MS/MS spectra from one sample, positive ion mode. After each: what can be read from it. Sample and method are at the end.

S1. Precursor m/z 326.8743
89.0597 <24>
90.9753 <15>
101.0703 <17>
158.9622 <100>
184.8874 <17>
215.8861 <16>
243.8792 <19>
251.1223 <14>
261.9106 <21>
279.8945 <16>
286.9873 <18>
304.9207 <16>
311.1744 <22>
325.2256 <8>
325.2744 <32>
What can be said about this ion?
Likely inorganic or metal-containing ion. This scan alone may not settle the call. (p = 0.65). Observed at 9.3 min.

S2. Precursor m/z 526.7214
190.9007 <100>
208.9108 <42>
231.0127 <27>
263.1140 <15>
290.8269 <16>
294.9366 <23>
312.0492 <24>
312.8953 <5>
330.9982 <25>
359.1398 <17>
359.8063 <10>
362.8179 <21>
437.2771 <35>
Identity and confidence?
Likely inorganic or metal-containing ion. This scan alone may not settle the call. (p = 0.69). Observed at 9.4 min.

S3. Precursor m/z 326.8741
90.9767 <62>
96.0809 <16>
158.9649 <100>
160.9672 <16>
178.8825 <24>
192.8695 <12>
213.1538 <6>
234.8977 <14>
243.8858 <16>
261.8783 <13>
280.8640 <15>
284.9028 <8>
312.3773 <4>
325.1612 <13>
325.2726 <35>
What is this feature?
Likely inorganic or metal-containing ion. This scan alone may not settle the call. (p = 0.71). Observed at 9.4 min.

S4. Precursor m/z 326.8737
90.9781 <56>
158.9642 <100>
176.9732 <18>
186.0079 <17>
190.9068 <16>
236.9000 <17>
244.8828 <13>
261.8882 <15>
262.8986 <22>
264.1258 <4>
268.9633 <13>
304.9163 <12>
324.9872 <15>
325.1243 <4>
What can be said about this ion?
Likely inorganic or metal-containing ion. This scan alone may not settle the call. (p = 0.76). Observed at 9.4 min.

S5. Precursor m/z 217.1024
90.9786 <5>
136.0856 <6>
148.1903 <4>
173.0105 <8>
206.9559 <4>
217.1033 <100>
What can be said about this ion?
Likely inorganic or metal-containing ion. This scan alone may not settle the call. (p = 0.72). Observed at 9.6 min.

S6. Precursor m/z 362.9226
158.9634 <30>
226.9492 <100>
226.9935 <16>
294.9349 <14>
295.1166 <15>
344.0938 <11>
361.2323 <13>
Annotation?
Likely inorganic or metal-containing ion. This scan alone may not settle the call. (p = 0.76). Observed at 9.6 min.

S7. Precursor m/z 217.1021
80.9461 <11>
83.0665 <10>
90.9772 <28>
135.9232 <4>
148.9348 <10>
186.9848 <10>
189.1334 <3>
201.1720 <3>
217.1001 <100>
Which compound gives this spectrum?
Likely inorganic or metal-containing ion. This scan alone may not settle the call. (p = 0.55). Observed at 9.7 min.

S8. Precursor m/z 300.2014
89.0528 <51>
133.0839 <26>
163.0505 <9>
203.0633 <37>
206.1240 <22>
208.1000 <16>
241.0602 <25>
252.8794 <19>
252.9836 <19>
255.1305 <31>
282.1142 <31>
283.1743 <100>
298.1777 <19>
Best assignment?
Ion formula C12H30NO7+; adduct and structure open. This scan alone may not settle the call. Some main peaks are unassigned, so the spectrum may be mixed. Observed at 9.7 min.

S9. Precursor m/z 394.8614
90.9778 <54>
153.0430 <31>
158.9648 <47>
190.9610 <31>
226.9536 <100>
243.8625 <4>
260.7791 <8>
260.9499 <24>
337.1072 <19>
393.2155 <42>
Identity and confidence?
Likely inorganic or metal-containing ion. (p = 0.80). Observed at 9.7 min.

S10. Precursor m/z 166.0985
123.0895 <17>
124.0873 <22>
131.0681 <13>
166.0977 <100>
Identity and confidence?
Ion formula C8H12N3O+; adduct and structure open. This scan alone may not settle the call. Observed at 9.7 min.

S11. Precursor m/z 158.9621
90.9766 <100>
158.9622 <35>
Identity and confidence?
Probably not a sample metabolite as such: salt cluster ion, C2H2O4Na3+. This scan alone may not settle the call. (p = 0.90). Observed at 9.8 min.

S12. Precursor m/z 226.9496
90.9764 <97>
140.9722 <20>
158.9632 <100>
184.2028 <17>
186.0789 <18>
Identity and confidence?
Probably not a sample metabolite as such: salt cluster ion, C3H3O6Na4+. This scan alone may not settle the call. (p = 0.94). Observed at 9.8 min.

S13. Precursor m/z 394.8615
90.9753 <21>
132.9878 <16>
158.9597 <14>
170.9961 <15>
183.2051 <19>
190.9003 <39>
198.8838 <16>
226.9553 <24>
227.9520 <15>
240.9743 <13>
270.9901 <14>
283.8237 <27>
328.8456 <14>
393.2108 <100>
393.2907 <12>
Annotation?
Probably not a sample metabolite as such: salt cluster ion, C3H7O8Cl2Na5K+. This scan alone may not settle the call. (p = 0.94). Observed at 9.8 min.

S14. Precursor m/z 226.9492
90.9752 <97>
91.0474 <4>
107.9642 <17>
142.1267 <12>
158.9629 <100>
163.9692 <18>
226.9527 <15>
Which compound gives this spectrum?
Probably not a sample metabolite as such: salt cluster ion, C3HO4F3Na3+. This scan alone may not settle the call. (p = 0.92). Observed at 9.8 min.

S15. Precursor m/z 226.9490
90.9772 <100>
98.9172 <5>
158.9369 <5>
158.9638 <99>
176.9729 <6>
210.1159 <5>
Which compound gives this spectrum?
Probably not a sample metabolite as such: salt cluster ion, C3HO4F3Na3+. This scan alone may not settle the call. (p = 0.93). Observed at 9.9 min.

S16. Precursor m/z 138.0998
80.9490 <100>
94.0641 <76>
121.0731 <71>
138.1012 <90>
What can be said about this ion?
Ion formula probably C5H13N3Na+. (p = 0.51). Observed at 9.9 min.
Peak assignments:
  94.0641 = C4H9NNa+
  121.0731 = C5H10N2Na+
  138.1012 = C5H13N3Na+ precursor

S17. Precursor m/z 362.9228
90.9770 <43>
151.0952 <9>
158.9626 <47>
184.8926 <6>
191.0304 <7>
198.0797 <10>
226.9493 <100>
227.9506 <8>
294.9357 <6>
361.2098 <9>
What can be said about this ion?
Likely inorganic or metal-containing ion. (p = 0.80). Observed at 9.9 min.

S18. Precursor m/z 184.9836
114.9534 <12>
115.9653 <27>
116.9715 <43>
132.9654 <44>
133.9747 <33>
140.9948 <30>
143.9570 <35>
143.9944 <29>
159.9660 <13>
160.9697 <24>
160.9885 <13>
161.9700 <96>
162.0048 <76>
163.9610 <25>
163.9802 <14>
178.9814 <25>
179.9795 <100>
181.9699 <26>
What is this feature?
Likely inorganic or metal-containing ion. This scan alone may not settle the call. (p = 0.74). Observed at 10.0 min.

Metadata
Source: Homo sapiens
MS platform: maXis
Method: C18 reverse phase, ESI positive, maXis
Material: facial skin swab
Extract: ethanol-water 1:1
Clinical group: healthy
Dataset: Shiseido skin samples
Repository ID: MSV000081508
